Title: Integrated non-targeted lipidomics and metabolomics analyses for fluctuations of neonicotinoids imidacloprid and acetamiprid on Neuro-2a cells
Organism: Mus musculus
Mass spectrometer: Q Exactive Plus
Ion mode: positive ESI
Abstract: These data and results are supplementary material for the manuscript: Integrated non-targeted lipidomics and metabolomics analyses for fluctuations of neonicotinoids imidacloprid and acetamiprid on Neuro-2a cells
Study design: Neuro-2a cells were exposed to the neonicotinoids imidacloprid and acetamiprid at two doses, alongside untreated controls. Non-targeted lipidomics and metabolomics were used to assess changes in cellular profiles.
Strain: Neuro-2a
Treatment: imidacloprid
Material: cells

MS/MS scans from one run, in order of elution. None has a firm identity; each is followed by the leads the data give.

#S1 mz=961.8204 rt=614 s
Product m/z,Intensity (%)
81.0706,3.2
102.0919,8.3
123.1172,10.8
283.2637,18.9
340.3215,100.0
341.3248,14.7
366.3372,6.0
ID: Low-mass fragments fit 102.0919 C5H12NO+.

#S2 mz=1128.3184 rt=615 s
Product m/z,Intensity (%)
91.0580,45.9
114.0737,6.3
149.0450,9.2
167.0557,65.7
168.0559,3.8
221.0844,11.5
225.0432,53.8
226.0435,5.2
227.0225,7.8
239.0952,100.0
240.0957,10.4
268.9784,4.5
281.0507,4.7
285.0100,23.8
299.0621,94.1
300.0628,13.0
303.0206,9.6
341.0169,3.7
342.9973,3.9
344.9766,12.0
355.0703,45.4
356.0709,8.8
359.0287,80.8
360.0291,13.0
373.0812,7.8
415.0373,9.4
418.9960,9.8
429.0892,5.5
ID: Likely siloxane background ion.

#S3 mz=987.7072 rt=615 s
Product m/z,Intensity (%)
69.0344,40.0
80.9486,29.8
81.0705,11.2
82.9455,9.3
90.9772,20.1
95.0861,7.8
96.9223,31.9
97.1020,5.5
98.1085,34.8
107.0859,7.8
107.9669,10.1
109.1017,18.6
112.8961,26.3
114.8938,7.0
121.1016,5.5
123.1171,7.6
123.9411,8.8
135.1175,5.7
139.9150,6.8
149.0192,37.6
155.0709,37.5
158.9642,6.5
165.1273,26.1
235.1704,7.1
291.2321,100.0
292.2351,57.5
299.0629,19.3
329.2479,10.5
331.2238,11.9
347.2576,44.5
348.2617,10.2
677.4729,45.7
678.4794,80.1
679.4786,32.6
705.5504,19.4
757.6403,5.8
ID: Likely siloxane background ion. A better scan would help confirm this.
